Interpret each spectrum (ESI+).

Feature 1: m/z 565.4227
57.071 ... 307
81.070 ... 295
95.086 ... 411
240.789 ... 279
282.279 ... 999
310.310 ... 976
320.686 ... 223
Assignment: Low-mass fragments fit 95.086 C7H11+, 81.070 C6H9+. It comes off at 1327 s.

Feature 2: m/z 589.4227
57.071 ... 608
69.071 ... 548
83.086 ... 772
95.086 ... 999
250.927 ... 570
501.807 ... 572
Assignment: Tentative composition C32H62O7P+. This scan alone may not settle the call. It comes off at 1332 s.
Fragment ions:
m/z 57.071 C4H9+
m/z 69.071 C5H9+
m/z 83.086 C6H11+
m/z 95.086 C7H11+

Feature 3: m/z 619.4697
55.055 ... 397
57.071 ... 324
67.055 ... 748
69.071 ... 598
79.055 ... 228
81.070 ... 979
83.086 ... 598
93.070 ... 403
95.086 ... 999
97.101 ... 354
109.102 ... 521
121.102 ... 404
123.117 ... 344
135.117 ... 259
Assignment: Tentative composition C41H63O4+. It comes off at 1259 s.
Fragment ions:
m/z 55.055 C4H7+
m/z 57.071 C4H9+
m/z 67.055 C5H7+
m/z 69.071 C5H9+
m/z 79.055 C6H7+
m/z 81.070 C6H9+
m/z 83.086 C6H11+
m/z 93.070 C7H9+
m/z 95.086 C7H11+
m/z 97.101 C7H13+
m/z 109.102 C8H13+
m/z 121.102 C9H13+
m/z 123.117 C9H15+
m/z 135.117 C10H15+

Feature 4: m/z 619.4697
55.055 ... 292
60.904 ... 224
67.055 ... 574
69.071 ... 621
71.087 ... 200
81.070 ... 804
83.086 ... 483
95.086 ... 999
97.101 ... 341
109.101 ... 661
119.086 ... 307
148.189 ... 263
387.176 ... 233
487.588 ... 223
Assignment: Tentative composition C41H63O4+. It comes off at 1268 s.
Fragment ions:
m/z 55.055 C4H7+
m/z 67.055 C5H7+
m/z 69.071 C5H9+
m/z 71.087 C5H11+
m/z 81.070 C6H9+
m/z 83.086 C6H11+
m/z 95.086 C7H11+
m/z 97.101 C7H13+
m/z 109.101 C8H13+
m/z 119.086 C9H11+

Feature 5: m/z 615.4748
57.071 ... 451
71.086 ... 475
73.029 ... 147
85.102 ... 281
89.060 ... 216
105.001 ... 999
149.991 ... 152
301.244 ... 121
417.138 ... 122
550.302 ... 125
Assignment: Low-mass fragments fit 89.060 C4H9O2+, 85.102 C6H13+, 73.029 C3H5O2+, 71.086 C5H11+. Possible markers: 89.060 (polyethylene glycol unit). It comes off at 1272 s.

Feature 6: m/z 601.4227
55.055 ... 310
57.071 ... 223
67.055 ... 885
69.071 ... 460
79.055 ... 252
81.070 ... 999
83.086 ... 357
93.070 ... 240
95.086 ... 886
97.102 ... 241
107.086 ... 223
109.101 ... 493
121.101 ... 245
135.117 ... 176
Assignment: Formula candidates: C33H62O7P+, score 0.51. If right, neutral C33H61O7P, [M+H]+. Assuming C33H62O7P+: main product ions: 135.117 C10H15+, 121.101 C9H13+, 109.101 C8H13+, 107.086 C8H11+, 97.102 C7H13+, 95.086 C7H11+, 93.070 C7H9+, 83.086 C6H11+, 81.070 C6H9+, 79.055 C6H7+, 69.071 C5H9+, 67.055 C5H7+, 57.071 C4H9+, 55.055 C4H7+. It comes off at 1267 s.

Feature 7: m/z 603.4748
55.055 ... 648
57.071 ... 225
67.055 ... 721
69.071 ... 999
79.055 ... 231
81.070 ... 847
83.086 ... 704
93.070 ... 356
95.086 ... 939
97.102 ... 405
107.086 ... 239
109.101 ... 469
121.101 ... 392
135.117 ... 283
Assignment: Low-mass fragments fit 121.101 C9H13+, 109.101 C8H13+, 107.086 C8H11+, 97.102 C7H13+, 95.086 C7H11+, 93.070 C7H9+, 83.086 C6H11+, 81.070 C6H9+, 79.055 C6H7+, 69.071 C5H9+. It comes off at 1327 s.

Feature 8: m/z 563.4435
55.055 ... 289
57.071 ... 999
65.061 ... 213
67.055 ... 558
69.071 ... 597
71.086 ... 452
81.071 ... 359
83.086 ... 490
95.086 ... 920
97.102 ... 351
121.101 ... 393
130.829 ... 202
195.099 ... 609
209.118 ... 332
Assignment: Likely formula C36H60O3 ([M+Na]+, ion C36H60NaO3+). Likely class: Steroids and steroid derivatives. This scan alone may not settle the call. It comes off at 1280 s.
Candidates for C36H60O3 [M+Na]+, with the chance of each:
CC(=O)CCCCCCC(=O)OC1CCC2(C)C(=CCC3C2CCC2(C)C(C(C)CCCC(C)C)CCC32)C1 (11%)
CC(C)CCCC(C)C1CCC2C3CC=C4CC(OC(=O)CCCCCCCC=O)CCC4(C)C3CCC12C (10%)
none of these (79%)
Fragment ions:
m/z 55.055 C4H7+
m/z 57.071 C4H9+
m/z 67.055 C5H7+
m/z 69.071 C5H9+
m/z 71.086 C5H11+
m/z 81.071 C6H9+
m/z 83.086 C6H11+
m/z 95.086 C7H11+
m/z 97.102 C7H13+
m/z 121.101 C9H13+
m/z 195.099 C9H16NaO3+
m/z 209.118 C12H17O3+

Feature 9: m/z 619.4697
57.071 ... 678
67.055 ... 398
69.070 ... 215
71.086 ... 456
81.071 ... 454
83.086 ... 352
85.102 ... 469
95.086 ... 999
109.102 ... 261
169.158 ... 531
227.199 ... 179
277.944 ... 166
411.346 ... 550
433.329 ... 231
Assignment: Low-mass fragments fit 109.102 C8H13+, 95.086 C7H11+, 85.102 C6H13+, 83.086 C6H11+, 81.071 C6H9+, 71.086 C5H11+, 69.070 C5H9+. It comes off at 1277 s.

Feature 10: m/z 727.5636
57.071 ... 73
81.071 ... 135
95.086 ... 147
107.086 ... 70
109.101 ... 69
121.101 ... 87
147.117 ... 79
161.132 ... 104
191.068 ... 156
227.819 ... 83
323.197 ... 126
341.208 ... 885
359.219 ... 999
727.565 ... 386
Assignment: Low-mass fragments fit 121.101 C9H13+, 109.101 C8H13+, 107.086 C8H11+, 95.086 C7H11+, 81.071 C6H9+. It comes off at 1283 s.

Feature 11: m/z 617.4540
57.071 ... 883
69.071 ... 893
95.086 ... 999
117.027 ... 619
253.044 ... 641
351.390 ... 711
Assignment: Tentatively the lipid PA 31:0 (C34H67O8P, [M+H-H2O]+). It comes off at 1286 s.
Fragment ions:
m/z 57.071 C4H9+
m/z 69.071 C5H9+
m/z 95.086 C7H11+

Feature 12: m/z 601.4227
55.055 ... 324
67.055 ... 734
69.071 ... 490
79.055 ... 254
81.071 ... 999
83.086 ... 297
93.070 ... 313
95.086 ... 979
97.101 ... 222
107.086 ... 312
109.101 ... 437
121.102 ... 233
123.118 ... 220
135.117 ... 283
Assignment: Low-mass fragments fit 123.118 C9H15+, 121.102 C9H13+, 109.101 C8H13+, 107.086 C8H11+, 97.101 C7H13+, 95.086 C7H11+, 93.070 C7H9+, 83.086 C6H11+, 81.071 C6H9+, 79.055 C6H7+, 69.071 C5H9+, 67.055 C5H7+. It comes off at 1272 s.

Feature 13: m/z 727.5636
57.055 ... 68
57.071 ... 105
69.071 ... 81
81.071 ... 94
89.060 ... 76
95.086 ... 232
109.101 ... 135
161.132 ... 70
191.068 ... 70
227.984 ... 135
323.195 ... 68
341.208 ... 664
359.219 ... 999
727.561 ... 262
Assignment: Low-mass fragments fit 109.101 C8H13+, 95.086 C7H11+, 89.060 C4H9O2+, 81.071 C6H9+, 69.071 C5H9+. It comes off at 1292 s.

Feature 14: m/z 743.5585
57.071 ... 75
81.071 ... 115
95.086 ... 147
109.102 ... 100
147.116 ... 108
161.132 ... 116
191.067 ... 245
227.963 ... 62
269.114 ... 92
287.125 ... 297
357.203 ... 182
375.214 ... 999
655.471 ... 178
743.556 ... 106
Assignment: Tentative composition C47H76NaO5+. It comes off at 1269 s.

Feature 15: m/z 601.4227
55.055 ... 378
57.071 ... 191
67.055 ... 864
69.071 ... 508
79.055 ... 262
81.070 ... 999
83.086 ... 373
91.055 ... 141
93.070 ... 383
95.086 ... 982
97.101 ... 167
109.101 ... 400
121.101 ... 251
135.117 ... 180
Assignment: Low-mass fragments fit 121.101 C9H13+, 109.101 C8H13+, 97.101 C7H13+, 95.086 C7H11+, 93.070 C7H9+, 91.055 C7H7+, 83.086 C6H11+, 81.070 C6H9+, 79.055 C6H7+, 69.071 C5H9+. It comes off at 1258 s.

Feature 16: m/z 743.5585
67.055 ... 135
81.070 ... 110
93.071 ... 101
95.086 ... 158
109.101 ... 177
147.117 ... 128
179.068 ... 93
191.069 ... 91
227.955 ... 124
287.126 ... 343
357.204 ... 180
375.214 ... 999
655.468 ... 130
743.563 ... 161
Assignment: Tentative composition C47H76NaO5+. It comes off at 1288 s.

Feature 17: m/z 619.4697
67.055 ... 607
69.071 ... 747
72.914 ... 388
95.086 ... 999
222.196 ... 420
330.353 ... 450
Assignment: Tentative composition C41H63O4+. It comes off at 1272 s.
Fragment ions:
m/z 67.055 C5H7+
m/z 69.071 C5H9+
m/z 95.086 C7H11+

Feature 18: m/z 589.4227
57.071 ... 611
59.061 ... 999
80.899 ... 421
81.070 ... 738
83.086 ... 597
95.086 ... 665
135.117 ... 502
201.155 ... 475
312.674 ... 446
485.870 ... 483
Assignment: Tentative composition C32H62O7P+. This scan alone may not settle the call. It comes off at 1301 s.
Fragment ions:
m/z 57.071 C4H9+
m/z 81.070 C6H9+
m/z 83.086 C6H11+
m/z 95.086 C7H11+
m/z 135.117 C10H15+

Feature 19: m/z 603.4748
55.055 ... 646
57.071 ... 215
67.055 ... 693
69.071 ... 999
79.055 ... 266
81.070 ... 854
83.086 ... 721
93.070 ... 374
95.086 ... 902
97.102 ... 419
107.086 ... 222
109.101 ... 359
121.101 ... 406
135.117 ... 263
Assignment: Low-mass fragments fit 121.101 C9H13+, 109.101 C8H13+, 107.086 C8H11+, 97.102 C7H13+, 95.086 C7H11+, 93.070 C7H9+, 83.086 C6H11+, 81.070 C6H9+, 79.055 C6H7+, 69.071 C5H9+, 67.055 C5H7+. It comes off at 1319 s.

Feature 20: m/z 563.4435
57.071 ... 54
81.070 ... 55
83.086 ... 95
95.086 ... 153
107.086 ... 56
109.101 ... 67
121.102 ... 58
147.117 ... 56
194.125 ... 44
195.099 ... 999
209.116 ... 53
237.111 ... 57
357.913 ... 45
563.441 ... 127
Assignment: Tentative composition C36H60NaO3+. It comes off at 1271 s.

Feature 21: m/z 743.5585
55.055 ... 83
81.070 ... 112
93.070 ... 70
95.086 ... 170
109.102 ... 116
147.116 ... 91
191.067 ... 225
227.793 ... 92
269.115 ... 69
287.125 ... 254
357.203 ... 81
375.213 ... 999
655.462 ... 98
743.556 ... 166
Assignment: Tentative composition C47H76NaO5+. It comes off at 1283 s.

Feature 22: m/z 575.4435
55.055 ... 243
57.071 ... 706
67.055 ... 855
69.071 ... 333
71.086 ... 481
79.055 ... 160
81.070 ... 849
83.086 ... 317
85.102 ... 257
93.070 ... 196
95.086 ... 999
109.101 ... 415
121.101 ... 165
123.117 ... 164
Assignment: Low-mass fragments fit 121.101 C9H13+, 109.101 C8H13+, 95.086 C7H11+, 93.070 C7H9+, 85.102 C6H13+, 83.086 C6H11+, 81.070 C6H9+, 79.055 C6H7+, 71.086 C5H11+, 69.071 C5H9+, 67.055 C5H7+. Formula candidates: C32H64O6P+, score 0.47. It comes off at 1258 s.

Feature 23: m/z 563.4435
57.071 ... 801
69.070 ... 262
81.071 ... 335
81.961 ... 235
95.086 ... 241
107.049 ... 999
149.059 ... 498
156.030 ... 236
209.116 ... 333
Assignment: Low-mass fragments fit 156.030 C6H6NO4+, 107.049 C7H7O+, 95.086 C7H11+, 81.071 C6H9+, 69.070 C5H9+. It comes off at 1331 s.

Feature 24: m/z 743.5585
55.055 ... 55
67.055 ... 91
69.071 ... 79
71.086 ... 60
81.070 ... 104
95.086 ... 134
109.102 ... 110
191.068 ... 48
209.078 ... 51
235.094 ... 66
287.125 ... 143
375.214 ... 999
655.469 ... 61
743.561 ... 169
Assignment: Low-mass fragments fit 109.102 C8H13+, 95.086 C7H11+, 81.070 C6H9+. It comes off at 1293 s.

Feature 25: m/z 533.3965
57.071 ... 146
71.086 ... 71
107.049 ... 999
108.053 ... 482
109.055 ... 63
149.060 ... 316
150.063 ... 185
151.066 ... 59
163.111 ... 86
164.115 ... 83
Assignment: Low-mass fragments fit 107.049 C7H7O+, 71.086 C5H11+. It comes off at 1300 s.

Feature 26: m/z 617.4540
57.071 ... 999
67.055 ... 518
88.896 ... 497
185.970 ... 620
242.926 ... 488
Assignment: Tentative composition C34H66O7P+. This scan alone may not settle the call. It comes off at 1272 s.

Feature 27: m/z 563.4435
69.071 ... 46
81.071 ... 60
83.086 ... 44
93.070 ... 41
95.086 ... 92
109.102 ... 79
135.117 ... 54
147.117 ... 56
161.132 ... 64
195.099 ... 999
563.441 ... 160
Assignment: Tentative composition C36H60NaO3+. It comes off at 1266 s.
Candidates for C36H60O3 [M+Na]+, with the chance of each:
CC(C)CCCC(C)C1CCC2C3CC=C4CC(OC(=O)CCCCCCCC=O)CCC4(C)C3CCC12C (34%)
CC(=O)CCCCCCC(=O)OC1CCC2(C)C(=CCC3C2CCC2(C)C(C(C)CCCC(C)C)CCC32)C1 (7%)
none of these (59%)
Fragment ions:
m/z 69.071 C5H9+
m/z 81.071 C6H9+
m/z 83.086 C6H11+
m/z 93.070 C7H9+
m/z 95.086 C7H11+
m/z 109.102 C8H13+
m/z 135.117 C10H15+
m/z 147.117 C11H15+
m/z 195.099 C9H16NaO3+
m/z 563.441 precursor

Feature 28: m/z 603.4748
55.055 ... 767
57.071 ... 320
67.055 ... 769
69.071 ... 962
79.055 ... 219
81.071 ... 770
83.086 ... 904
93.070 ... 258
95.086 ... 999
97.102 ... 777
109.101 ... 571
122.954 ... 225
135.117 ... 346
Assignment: Low-mass fragments fit 109.101 C8H13+, 97.102 C7H13+, 95.086 C7H11+, 93.070 C7H9+, 83.086 C6H11+, 81.071 C6H9+, 79.055 C6H7+. It comes off at 1314 s.

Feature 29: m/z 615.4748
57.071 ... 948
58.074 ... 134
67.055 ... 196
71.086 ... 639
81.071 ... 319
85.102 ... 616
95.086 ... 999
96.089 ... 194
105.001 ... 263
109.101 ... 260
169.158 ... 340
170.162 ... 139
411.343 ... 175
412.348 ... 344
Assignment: Low-mass fragments fit 109.101 C8H13+, 95.086 C7H11+, 85.102 C6H13+, 81.071 C6H9+. It comes off at 1277 s.

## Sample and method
Organism: Homo sapiens
Instrument: Q Exactive Plus
Sample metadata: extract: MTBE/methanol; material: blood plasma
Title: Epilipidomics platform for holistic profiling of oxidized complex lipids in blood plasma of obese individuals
